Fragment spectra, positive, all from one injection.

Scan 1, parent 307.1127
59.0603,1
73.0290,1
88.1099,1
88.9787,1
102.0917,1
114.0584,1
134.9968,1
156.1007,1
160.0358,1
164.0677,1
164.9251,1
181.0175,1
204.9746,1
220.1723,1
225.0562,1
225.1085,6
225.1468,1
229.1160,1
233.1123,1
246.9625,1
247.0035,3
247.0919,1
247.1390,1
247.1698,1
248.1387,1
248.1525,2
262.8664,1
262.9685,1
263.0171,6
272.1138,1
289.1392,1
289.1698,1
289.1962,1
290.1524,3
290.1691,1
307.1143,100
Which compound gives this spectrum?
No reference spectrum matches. No confident formula. Precursor loses C2H4O2 to 247.0919, C2H2O3 to 233.1123. By mass alone: 73.0290 C3H5O2+, 59.0603 C2H7N2+. Eluted at 0.5 min.

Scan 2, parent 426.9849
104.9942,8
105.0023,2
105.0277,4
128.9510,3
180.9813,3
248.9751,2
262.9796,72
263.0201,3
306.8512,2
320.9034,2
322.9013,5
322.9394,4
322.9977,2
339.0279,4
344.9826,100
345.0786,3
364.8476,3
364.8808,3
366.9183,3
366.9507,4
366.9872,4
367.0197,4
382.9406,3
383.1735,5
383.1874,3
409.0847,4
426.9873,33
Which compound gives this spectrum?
Likely inorganic or metal-containing ion. Eluted at 0.5 min.

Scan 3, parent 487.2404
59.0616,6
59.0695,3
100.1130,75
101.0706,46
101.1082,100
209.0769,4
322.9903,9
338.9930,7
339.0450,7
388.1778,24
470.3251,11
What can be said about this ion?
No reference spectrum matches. No confident formula. By mass alone: 101.1082 C5H13N2+, 101.0706 C4H9N2O+, 100.1130 C6H14N+, 59.0616 C2H7N2+. Eluted at 0.5 min.

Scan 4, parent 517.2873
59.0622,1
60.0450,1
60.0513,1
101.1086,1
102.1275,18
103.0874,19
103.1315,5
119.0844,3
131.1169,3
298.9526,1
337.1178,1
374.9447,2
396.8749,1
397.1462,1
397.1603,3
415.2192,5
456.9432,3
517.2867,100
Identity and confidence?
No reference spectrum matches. No confident formula. By mass alone: 103.0874 C4H11N2O+, 102.1275 C6H16N+, 101.1086 C5H13N2+. Eluted at 0.6 min.

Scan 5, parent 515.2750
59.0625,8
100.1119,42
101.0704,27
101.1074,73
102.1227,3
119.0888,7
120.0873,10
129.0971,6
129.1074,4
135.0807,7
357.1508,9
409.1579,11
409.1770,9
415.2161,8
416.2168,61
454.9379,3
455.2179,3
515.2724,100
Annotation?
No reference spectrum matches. No confident formula. By mass alone: 101.1074 C5H13N2+, 101.0704 C4H9N2O+, 100.1119 C6H14N+. Eluted at 0.7 min.

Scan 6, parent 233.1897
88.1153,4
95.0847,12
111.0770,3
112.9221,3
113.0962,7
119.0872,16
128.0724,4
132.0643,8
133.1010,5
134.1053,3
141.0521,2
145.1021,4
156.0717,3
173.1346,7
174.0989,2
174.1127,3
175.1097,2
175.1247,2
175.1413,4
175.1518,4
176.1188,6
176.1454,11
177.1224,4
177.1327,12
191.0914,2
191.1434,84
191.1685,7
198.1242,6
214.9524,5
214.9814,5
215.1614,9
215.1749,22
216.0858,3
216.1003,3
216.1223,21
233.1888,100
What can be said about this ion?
Best ion formula, uncertain: C16H25O+. Eluted at 0.7 min.
Candidates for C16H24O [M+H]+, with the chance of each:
0.04 C=CCC1(C=O)CCC=C(CCC(C)=CC)C1
0.04 C=CCC1CC2(C)CC(C)OC23CC=CCC13
0.03 CC12CC3C(C(C1=O)C3(C)C)C1(CCCC1)C2
0.89 something else

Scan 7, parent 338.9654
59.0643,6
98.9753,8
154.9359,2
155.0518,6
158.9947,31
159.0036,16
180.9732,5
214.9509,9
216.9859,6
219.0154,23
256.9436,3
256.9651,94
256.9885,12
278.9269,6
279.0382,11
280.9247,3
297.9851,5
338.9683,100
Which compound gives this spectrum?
Likely inorganic or metal-containing ion. Eluted at 0.9 min.

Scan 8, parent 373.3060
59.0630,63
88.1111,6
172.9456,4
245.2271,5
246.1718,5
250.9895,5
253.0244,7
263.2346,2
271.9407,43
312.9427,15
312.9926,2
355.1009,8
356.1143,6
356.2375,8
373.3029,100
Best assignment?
Best ion formula, uncertain: C20H41N2O4+. Another ion of the same compound would help confirm this. Eluted at 0.9 min.

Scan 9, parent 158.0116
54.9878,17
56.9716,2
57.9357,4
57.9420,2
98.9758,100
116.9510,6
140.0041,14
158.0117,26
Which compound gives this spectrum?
Likely inorganic or metal-containing ion. Eluted at 0.9 min.

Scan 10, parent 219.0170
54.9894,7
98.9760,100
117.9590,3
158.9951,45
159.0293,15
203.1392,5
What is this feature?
Likely metal adduct ion. Eluted at 0.9 min.

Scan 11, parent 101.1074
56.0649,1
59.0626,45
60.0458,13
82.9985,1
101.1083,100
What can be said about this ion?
C5H13N2+; most likely C5H12N2 as [M+H]+. No structure assigned. Eluted at 1.0 min.

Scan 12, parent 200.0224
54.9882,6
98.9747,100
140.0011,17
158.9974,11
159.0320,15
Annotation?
Probably not a sample metabolite as such: calcium adduct ion, CaC6H10NO4+. Eluted at 1.3 min.

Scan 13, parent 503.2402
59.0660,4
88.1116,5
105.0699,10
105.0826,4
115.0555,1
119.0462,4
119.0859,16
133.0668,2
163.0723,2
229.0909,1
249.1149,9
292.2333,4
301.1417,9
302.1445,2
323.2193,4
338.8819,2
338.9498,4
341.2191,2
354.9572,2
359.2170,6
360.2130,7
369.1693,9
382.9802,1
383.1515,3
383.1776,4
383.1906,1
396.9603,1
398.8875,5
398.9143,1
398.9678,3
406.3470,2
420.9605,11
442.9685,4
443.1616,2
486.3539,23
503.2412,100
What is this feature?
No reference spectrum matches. No confident formula. By mass alone: 119.0859 C9H11+, 105.0699 C8H9+, 88.1116 C5H14N+. Eluted at 1.7 min.

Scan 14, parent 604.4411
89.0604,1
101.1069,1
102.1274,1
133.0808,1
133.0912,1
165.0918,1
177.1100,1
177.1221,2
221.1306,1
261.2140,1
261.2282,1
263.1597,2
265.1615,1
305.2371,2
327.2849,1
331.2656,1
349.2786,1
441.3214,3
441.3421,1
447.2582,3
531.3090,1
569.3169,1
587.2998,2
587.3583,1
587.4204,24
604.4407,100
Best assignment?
Best ion formula, uncertain: C32H62NO9+. The call may need more than this one scan. Eluted at 1.7 min.

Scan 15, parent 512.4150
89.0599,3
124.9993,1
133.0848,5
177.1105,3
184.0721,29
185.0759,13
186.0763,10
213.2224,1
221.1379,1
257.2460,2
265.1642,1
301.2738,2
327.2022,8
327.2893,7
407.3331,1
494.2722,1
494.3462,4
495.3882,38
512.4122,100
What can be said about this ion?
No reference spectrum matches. No confident formula. Precursor loses NH3 to 495.3882. By mass alone: 89.0599 C4H9O2+. Eluted at 1.7 min.

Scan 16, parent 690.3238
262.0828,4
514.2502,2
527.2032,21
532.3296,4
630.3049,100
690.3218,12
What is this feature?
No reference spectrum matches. Tentative formulas, best first: C37H49NNaO10+, score 0.18. Precursor loses C2H4O2 to 630.3049. Eluted at 1.9 min.

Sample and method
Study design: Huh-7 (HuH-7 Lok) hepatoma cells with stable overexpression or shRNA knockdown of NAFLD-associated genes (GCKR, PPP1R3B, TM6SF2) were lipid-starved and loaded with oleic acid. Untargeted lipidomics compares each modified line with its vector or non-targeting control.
This injection: run type: standard; method: positive mode QTOF lipidomics; material: lipid standard mixture
Study: Metabolomics Workbench ST000678 - GNPS - Functional genomics study on Non Alcoholic fatty liver disease (NAFLD)
Tags: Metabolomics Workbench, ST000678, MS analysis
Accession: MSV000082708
